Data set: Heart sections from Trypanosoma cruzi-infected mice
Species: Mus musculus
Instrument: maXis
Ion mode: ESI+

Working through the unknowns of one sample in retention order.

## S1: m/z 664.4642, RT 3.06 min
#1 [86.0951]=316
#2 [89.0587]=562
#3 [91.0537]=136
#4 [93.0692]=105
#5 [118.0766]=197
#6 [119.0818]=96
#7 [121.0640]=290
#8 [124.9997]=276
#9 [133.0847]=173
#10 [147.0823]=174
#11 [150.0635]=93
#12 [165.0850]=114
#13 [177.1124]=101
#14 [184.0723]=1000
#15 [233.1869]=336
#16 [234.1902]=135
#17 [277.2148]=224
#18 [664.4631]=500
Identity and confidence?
By mass alone: 89.0587 C4H9O2+, 86.0951 C5H12N+. Commonly read as 89.0587 (polyethylene glycol unit), though other structures fit.

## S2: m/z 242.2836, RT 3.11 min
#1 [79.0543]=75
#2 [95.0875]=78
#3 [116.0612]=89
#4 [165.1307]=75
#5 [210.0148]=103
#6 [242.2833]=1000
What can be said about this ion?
Tentative composition C16H36N+.

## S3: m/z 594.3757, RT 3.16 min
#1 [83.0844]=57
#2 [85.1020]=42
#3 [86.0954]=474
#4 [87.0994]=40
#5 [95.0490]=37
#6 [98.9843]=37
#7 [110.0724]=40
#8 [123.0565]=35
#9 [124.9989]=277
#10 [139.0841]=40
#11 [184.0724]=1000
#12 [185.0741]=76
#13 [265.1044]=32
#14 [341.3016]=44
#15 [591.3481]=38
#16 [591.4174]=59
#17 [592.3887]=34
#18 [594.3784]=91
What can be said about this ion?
Probably PC 21:1;O, C29H57NO9P, as [M]+.
Annotated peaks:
83.0844 C6H11+
85.1020 C6H13+
86.0954 C5H12N+
124.9989 C2H6O4P+
184.0724 C5H15NO4P+
341.3016 C21H41O3+
594.3784 C29H57NO9P+ (precursor)

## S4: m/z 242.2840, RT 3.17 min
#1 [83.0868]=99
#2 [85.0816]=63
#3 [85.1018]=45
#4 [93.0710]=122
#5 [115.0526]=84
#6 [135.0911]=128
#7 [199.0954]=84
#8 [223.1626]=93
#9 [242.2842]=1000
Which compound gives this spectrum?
Tentative composition C16H36N+.

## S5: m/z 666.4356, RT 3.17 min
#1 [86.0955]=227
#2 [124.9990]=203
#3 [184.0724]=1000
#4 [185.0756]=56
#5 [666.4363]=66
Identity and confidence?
A weak lead: PC 25:1;O2, C33H64NO10P, [M+H]+.
Annotated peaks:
86.0955 C5H12N+
124.9990 C2H6O4P+
184.0724 C5H15NO4P+
666.4363 C33H65NO10P+ (precursor)

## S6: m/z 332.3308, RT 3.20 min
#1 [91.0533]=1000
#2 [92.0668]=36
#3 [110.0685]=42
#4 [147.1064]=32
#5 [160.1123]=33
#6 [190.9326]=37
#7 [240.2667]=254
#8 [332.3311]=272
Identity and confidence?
Likely Benzyl-dimethyl-tetradecylammonium, CCCCCCCCCCCCCC[N+](C)(C)Cc1ccccc1 or a close isomer (C23H42N, [M]+). Class: Benzene and substituted derivatives. A better scan would help confirm this.
Annotated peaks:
91.0533 C7H7+
240.2667 C16H34N+ (C7H8 lost)
332.3311 C23H42N+ (precursor)
Chance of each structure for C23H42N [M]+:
Benzyl-dimethyl-tetradecylammonium, CCCCCCCCCCCCCC[N+](C)(C)Cc1ccccc1: 0.88
not listed: 0.12

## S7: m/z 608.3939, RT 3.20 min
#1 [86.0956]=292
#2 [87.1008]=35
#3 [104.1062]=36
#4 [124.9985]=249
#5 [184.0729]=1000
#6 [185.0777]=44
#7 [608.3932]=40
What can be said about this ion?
A weak lead: PC 22:1;O, C30H58NO9P, [M+H]+.
Annotated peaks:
86.0956 C5H12N+
124.9985 C2H6O4P+
608.3932 C30H59NO9P+ (precursor)

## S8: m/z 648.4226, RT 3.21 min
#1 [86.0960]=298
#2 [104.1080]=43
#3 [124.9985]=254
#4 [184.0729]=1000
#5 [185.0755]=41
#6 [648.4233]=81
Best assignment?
Tentative composition C33H63NO9P+.
Annotated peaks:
86.0960 C5H12N+
104.1080 C5H14NO+
124.9985 C2H6O4P+
648.4233 C33H63NO9P+ (precursor)

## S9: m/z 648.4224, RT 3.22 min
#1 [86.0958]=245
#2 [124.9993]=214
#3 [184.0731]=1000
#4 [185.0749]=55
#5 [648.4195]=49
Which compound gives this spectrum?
Tentative composition C33H63NO9P+.
Annotated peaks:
86.0958 C5H12N+
124.9993 C2H6O4P+
648.4195 C33H63NO9P+ (precursor)

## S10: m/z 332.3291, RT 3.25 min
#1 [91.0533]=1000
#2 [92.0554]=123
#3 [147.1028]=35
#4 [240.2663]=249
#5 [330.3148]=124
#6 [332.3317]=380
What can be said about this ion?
Likely Benzyl-dimethyl-tetradecylammonium, CCCCCCCCCCCCCC[N+](C)(C)Cc1ccccc1 or a close isomer (C23H42N, [M]+). Class: Benzene and substituted derivatives.
Annotated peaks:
91.0533 C7H7+
240.2663 C16H34N+ (C7H8 lost)
332.3317 C23H42N+ (precursor)
Chance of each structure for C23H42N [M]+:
Benzyl-dimethyl-tetradecylammonium, CCCCCCCCCCCCCC[N+](C)(C)Cc1ccccc1: 0.80
not listed: 0.20

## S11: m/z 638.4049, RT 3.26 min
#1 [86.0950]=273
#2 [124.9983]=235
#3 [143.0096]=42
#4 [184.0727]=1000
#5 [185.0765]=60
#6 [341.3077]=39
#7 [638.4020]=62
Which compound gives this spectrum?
A weak lead: PC 23:1;O2, C31H60NO10P, [M+H]+.
Annotated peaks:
86.0950 C5H12N+
124.9983 C2H6O4P+
143.0096 C2H8O5P+
184.0727 C5H15NO4P+
638.4020 C31H61NO10P+ (precursor)

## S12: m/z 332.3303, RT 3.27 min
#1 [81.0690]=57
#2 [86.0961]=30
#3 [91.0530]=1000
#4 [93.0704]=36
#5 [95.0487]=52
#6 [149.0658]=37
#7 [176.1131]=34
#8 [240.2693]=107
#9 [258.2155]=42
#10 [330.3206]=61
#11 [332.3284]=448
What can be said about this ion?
[M]+ of C23H42N; a weak lead is Benzyl-dimethyl-tetradecylammonium, CCCCCCCCCCCCCC[N+](C)(C)Cc1ccccc1 or something close to it.
Annotated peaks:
81.0690 C6H9+
91.0530 C7H7+
240.2693 C16H34N+ (C7H8 lost)
332.3284 C23H42N+ (precursor)
Chance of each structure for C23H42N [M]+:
Benzyl-dimethyl-tetradecylammonium, CCCCCCCCCCCCCC[N+](C)(C)Cc1ccccc1: 0.57
not listed: 0.43

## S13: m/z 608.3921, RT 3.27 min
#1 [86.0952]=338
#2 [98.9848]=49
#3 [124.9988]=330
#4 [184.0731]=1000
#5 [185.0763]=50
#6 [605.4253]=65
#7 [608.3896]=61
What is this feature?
A weak lead: PC 22:1;O, C30H58NO9P, [M+H]+.
Annotated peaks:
86.0952 C5H12N+
98.9848 H4O4P+
124.9988 C2H6O4P+
608.3896 C30H59NO9P+ (precursor)

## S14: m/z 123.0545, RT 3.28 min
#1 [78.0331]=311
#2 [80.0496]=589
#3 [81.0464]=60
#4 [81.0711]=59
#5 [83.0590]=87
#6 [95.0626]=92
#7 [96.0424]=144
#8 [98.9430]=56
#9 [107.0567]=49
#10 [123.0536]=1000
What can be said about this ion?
Likely Nicotinamide, NC(=O)c1cccnc1 (C6H6N2O, [M+H]+). Class: Pyridines and derivatives.
Annotated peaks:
78.0331 C5H4N+ (CH3NO lost)
80.0496 C5H6N+ (HNCO lost)
96.0424 C5H6NO+ (HCN lost)
123.0536 C6H7N2O+ (precursor)
Chance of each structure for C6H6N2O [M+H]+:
Nicotinamide, NC(=O)c1cccnc1: 0.86
not listed: 0.14

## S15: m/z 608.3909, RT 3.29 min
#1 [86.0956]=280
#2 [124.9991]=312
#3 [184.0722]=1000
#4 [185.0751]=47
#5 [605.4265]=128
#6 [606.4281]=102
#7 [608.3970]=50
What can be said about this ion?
A weak lead: PC 22:1;O, C30H58NO9P, [M+H]+.
Annotated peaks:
86.0956 C5H12N+
124.9991 C2H6O4P+
184.0722 C5H15NO4P+

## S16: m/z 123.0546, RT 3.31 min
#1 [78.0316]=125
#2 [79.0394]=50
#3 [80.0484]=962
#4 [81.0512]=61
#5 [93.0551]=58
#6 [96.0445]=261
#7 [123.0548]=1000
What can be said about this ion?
Tentatively Nicotinamide, NC(=O)c1cccnc1 (C6H6N2O, [M+H]+).
Annotated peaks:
80.0484 C5H6N+ (HNCO lost)
96.0445 C5H6NO+ (HCN lost)
123.0548 C6H7N2O+ (precursor)
Chance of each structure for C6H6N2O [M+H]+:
Nicotinamide, NC(=O)c1cccnc1: 0.65
not listed: 0.35

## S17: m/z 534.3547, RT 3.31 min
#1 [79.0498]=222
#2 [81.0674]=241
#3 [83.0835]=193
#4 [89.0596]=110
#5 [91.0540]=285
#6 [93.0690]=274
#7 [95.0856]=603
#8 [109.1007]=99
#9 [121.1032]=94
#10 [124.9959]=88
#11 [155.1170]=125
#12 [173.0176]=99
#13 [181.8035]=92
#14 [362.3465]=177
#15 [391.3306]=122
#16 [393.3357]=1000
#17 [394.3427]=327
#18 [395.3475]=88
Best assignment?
Tentative composition C27H53NO7P+. Class: Glycerophospholipids.
Annotated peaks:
83.0835 C6H11+
91.0540 C7H7+
93.0690 C7H9+
95.0856 C7H11+
109.1007 C8H13+
391.3306 C22H48O3P+ (C5H5NO4 lost)
393.3357 C25H45O3+ (C2H8NO4P lost)
394.3427 C21H49NO3P+ (C6H4O4 lost)

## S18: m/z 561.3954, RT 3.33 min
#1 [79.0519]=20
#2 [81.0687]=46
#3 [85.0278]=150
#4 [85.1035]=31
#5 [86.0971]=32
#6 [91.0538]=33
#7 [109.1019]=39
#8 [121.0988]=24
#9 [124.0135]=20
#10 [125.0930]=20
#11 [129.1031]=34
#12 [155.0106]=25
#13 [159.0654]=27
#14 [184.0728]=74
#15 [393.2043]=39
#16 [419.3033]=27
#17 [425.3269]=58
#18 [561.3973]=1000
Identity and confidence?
By mass alone: 129.1031 C6H13N2O+, 109.1019 C8H13+, 86.0971 C5H12N+.

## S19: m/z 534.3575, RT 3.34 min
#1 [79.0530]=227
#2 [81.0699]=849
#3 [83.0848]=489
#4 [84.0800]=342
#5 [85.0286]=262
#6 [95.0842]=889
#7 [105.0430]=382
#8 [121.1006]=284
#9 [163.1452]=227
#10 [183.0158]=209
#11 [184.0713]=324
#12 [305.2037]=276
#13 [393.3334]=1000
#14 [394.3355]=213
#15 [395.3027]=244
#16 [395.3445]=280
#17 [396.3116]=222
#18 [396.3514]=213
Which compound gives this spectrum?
The ion is C27H53NO7P+. A better scan would help confirm this.
Annotated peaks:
79.0530 C6H7+
81.0699 C6H9+
83.0848 C6H11+
84.0800 C5H10N+
85.0286 C4H5O2+
95.0842 C7H11+
121.1006 C9H13+
184.0713 C5H15NO4P+
393.3334 C25H45O3+ (C2H8NO4P lost)
396.3116 C23H42NO4+ (C4H11O3P lost)

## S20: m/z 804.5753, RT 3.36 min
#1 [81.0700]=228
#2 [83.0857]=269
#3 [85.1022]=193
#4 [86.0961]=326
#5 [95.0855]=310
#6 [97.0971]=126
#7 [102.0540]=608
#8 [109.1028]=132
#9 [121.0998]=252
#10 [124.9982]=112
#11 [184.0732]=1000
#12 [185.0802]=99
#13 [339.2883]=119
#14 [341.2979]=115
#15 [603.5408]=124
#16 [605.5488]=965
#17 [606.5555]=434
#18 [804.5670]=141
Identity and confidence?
Tentative composition C43H83NO10P+.
Annotated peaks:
81.0700 C6H9+
83.0857 C6H11+
85.1022 C6H13+
86.0961 C5H12N+
95.0855 C7H11+
102.0540 C4H8NO2+
121.0998 C9H13+
124.9982 C2H6O4P+
185.0802 C9H13O4+
339.2883 C21H39O3+
605.5488 C39H73O4+ (C4H10NO6P lost)
804.5670 C43H83NO10P+ (precursor)
Chance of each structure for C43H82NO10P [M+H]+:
CCCCCCCCC=CCCCCCCCC(=O)OC(COC(=O)CCCCCCCCCCCCCCCCC)COP(=O)(O)OCCNCC(=O)O: 0.15
not listed: 0.85

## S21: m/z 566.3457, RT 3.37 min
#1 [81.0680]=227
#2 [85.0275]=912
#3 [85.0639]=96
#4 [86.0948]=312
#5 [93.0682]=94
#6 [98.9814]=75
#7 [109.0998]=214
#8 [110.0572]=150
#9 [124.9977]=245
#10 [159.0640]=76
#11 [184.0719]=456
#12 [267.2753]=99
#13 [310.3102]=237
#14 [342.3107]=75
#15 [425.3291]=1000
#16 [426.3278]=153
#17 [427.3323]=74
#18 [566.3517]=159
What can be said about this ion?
The ion is C27H53NO9P+. Class: Glycerophospholipids.
Annotated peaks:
81.0680 C6H9+
85.0275 C4H5O2+
85.0639 C5H9O+
86.0948 C5H12N+
93.0682 C7H9+
109.0998 C8H13+
124.9977 C2H6O4P+
159.0640 C7H11O4+
184.0719 C5H15NO4P+
310.3102 C20H40NO+
426.3278 C21H49NO5P+ (C6H4O4 lost)

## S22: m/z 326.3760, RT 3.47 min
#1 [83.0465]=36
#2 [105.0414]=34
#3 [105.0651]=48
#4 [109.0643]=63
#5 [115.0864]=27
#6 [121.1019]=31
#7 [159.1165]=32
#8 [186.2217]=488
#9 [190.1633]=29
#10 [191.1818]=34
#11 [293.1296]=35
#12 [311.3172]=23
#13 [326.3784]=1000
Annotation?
[M]+ of C22H48N; a weak lead is Didecyl-dimethylammonium, CCCCCCCCCC[N+](C)(C)CCCCCCCCCC or something close to it.
Annotated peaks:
186.2217 C12H28N+ (C10H20 lost)
326.3784 C22H48N+ (precursor)
Chance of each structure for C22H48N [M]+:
Didecyl-dimethylammonium, CCCCCCCCCC[N+](C)(C)CCCCCCCCCC: 0.43
not listed: 0.57

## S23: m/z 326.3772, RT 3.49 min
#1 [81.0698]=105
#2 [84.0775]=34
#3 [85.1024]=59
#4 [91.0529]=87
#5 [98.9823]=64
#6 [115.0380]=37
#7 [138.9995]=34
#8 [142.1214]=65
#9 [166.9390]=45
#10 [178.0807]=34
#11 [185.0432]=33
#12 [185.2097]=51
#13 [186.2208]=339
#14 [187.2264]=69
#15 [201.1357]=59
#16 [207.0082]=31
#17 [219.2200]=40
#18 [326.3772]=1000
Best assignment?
Tentative composition C22H48N+.

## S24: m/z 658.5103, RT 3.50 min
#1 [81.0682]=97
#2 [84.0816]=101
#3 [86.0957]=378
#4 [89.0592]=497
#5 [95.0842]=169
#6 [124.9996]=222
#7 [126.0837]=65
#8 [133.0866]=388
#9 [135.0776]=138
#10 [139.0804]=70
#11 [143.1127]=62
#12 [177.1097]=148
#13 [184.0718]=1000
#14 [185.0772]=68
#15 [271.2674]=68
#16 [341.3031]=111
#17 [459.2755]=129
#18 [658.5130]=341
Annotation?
By mass alone: 89.0592 C4H9O2+, 86.0957 C5H12N+, 84.0816 C5H10N+. Commonly read as 89.0592 (polyethylene glycol unit), though other structures fit.

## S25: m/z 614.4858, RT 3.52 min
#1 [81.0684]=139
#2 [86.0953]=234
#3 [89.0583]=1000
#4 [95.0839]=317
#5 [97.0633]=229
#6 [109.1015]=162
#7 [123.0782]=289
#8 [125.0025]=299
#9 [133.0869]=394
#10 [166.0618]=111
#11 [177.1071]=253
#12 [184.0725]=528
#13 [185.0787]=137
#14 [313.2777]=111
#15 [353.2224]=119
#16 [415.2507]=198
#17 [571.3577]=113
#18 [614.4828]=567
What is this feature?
By mass alone: 109.1015 C8H13+, 89.0583 C4H9O2+, 86.0953 C5H12N+. Commonly read as 89.0583 (polyethylene glycol unit), though other structures fit.
